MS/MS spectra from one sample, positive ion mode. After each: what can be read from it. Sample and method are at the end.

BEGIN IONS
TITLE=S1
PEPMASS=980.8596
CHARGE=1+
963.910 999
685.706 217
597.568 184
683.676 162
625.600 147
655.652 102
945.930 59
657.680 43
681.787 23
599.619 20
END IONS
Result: Ion formula probably C63H114NO6+. Some main peaks are unassigned, so the spectrum may be mixed. It comes off at 1715 s.

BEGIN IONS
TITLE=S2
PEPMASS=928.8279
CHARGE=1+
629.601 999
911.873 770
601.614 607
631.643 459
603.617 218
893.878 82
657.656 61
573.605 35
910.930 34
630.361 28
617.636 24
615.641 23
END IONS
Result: Ion formula probably C59H110NO6+. It comes off at 1705 s.

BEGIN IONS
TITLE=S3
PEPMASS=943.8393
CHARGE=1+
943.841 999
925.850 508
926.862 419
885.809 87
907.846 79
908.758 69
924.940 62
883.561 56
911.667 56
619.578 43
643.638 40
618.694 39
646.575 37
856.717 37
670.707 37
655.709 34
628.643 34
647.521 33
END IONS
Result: Ion formula probably C59H111N2O6+. This ion alone may not settle the call. It comes off at 1703 s.

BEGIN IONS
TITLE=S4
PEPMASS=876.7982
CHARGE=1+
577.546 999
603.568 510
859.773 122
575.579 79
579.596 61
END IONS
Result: Ion formula probably C55H106NO6+. A better scan would help confirm this. It comes off at 1712 s.

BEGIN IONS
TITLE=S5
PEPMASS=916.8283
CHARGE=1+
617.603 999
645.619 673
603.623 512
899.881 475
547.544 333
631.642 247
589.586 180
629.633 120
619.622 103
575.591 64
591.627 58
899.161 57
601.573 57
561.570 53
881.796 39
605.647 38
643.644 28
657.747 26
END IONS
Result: Ion formula probably C58H110NO6+. It comes off at 1717 s.

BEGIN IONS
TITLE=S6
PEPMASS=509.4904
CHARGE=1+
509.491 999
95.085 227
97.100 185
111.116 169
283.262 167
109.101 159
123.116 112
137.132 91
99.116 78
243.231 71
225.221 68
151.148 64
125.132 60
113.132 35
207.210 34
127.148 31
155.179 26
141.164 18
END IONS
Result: Ion formula probably C33H65O3+. (p = 0.66). It comes off at 1719 s.
Fragment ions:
  95.085 C7H11+
  97.100 C7H13+
  99.116 C7H15+
  109.101 C8H13+
  111.116 C8H15+
  113.132 C8H17+
  123.116 C9H15+
  125.132 C9H17+
  127.148 C9H19+
  137.132 C10H17+
  141.164 C10H21+
  151.148 C11H19+
  155.179 C11H23+
  207.210 C15H27+
  225.221 C15H29O+
  243.231 C15H31O2+
  283.262 C18H35O2+
  509.491 C33H65O3+ precursor

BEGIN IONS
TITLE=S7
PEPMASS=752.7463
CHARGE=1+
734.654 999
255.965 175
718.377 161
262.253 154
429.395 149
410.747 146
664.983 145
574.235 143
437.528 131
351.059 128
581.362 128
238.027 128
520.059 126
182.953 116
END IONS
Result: Ion formula probably C48H98NO4+. A better scan would help confirm this. It comes off at 1720 s.

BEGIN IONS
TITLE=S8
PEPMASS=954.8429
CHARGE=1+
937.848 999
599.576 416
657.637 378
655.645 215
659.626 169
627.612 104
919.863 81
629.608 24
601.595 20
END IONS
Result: Ion formula probably C61H112NO6+. It comes off at 1709 s.

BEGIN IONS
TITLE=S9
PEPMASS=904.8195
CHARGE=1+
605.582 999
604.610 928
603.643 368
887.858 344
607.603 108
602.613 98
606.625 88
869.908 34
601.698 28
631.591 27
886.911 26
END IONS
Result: The ion is C57H108NO6+. Class: Glycerolipids. The selected precursor is its M+2 isotope peak. (p = 0.94). It comes off at 1713 s.

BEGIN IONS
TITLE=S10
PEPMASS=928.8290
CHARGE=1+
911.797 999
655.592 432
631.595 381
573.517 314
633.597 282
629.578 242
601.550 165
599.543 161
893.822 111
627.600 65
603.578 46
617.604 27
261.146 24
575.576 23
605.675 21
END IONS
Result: Ion formula probably C59H110NO6+. It comes off at 1714 s.

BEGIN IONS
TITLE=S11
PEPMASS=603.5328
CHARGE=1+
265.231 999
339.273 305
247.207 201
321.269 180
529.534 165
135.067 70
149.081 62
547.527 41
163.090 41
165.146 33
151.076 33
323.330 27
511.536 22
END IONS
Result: The ion is C39H71O4+. A better scan would help confirm this. Some main peaks are unassigned, so the spectrum may be mixed. It comes off at 1705 s.

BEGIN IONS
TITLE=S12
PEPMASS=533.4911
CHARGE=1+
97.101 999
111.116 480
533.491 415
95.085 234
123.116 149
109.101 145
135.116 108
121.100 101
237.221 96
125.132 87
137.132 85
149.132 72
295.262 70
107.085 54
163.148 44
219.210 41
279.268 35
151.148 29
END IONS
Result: Ion formula probably C35H65O3+. (p = 0.71). It comes off at 1711 s.
Fragment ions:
  95.085 C7H11+
  97.101 C7H13+
  107.085 C8H11+
  109.101 C8H13+
  111.116 C8H15+
  121.100 C9H13+
  123.116 C9H15+
  125.132 C9H17+
  135.116 C10H15+
  137.132 C10H17+
  149.132 C11H17+
  163.148 C12H19+
  219.210 C16H27+
  237.221 C16H29O+
  295.262 C19H35O2+
  533.491 C35H65O3+ precursor

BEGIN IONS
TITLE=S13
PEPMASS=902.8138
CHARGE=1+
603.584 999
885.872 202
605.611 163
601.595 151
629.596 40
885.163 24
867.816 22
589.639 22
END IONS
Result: Ion formula probably C57H108NO6+. It comes off at 1718 s.

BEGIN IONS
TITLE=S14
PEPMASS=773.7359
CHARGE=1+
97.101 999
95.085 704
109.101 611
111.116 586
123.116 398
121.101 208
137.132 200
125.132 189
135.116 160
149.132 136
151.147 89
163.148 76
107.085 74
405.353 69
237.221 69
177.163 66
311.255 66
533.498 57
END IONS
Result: Ion formula probably C51H97O4+. (p = 0.68). It comes off at 1711 s.
Fragment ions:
  95.085 C7H11+
  97.101 C7H13+
  107.085 C8H11+
  109.101 C8H13+
  111.116 C8H15+
  121.101 C9H13+
  123.116 C9H15+
  125.132 C9H17+
  135.116 C10H15+
  137.132 C10H17+
  149.132 C11H17+
  151.147 C11H19+
  163.148 C12H19+
  177.163 C13H21+
  237.221 C16H29O+

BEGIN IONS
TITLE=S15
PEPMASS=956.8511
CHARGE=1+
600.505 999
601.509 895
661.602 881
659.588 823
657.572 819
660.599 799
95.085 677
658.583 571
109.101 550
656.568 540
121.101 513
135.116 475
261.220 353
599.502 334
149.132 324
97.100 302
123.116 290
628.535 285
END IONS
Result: The ion is C61H112NO6+. The selected precursor is its M+2 isotope peak. It comes off at 1711 s.

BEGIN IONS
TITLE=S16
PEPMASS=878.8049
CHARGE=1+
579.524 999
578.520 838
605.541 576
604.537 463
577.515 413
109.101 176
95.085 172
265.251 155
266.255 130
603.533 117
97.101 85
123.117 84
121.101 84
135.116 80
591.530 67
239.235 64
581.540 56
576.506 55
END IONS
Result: Ion formula probably C55H106NO6+. The selected precursor is its M+2 isotope peak. It comes off at 1713 s.

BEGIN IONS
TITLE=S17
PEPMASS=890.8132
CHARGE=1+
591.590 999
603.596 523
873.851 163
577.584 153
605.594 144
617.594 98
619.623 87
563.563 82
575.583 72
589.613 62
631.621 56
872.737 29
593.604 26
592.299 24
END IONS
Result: Ion formula probably C56H108NO6+. A better scan would help confirm this. (p = 0.73). It comes off at 1715 s.

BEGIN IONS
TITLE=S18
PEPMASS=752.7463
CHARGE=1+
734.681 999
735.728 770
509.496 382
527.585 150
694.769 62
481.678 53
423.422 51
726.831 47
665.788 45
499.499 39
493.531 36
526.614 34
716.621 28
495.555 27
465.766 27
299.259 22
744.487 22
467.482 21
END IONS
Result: Ion formula probably C48H98NO4+. It comes off at 1720 s.

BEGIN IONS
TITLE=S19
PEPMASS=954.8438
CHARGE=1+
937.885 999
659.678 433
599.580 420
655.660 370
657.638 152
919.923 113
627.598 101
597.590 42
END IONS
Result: Ion formula probably C61H112NO6+. It comes off at 1718 s.

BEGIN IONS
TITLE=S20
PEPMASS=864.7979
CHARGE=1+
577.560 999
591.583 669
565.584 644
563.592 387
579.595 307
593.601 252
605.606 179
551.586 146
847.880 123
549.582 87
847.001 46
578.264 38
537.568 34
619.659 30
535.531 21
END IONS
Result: Ion formula probably C54H106NO6+. A better scan would help confirm this. It comes off at 1716 s.

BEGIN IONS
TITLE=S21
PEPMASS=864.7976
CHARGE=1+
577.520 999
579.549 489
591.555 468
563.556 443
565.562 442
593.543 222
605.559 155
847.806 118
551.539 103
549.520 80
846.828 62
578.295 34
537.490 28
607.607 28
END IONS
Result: The ion is C54H106NO6+. It comes off at 1707 s.

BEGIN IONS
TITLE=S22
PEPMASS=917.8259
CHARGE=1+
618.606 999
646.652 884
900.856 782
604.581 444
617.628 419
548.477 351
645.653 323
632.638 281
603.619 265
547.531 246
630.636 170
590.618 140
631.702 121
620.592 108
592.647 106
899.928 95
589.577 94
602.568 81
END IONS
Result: Ion formula probably C57H109N2O6+. This ion alone may not settle the call. It comes off at 1715 s.

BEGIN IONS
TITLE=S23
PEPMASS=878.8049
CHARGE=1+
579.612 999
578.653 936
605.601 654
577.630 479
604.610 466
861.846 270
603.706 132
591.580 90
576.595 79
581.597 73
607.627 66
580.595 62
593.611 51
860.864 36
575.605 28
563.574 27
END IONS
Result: Ion formula probably C55H106NO6+. The selected precursor is its M+2 isotope peak. It comes off at 1713 s.

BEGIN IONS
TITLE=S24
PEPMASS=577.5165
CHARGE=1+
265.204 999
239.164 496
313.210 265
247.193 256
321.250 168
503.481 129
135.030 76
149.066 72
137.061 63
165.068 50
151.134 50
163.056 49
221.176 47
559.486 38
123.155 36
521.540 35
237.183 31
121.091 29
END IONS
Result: The ion is C37H69O4+. A better scan would help confirm this. It comes off at 1707 s.

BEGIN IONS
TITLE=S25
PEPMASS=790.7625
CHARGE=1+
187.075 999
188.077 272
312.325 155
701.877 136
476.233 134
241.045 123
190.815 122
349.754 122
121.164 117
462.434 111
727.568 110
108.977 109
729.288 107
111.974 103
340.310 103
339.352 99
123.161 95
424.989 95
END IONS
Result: Ion formula probably C51H100NO4+. A better scan would help confirm this. It comes off at 1710 s.

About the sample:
Source given for the study: soil microbial community
Acquired on: LTQ Orbitrap Velos Pro
Preparation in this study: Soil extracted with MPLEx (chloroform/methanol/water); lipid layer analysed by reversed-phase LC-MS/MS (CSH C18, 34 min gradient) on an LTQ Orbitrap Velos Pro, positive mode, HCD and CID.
Time: 0 min after wet-up
Material: arid grassland soil
Method: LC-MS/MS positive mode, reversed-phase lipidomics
Treatment: dry soil, no rewetting
Project: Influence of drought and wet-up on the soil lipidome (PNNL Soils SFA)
Tags: soil lipidomics, drought, wet-up
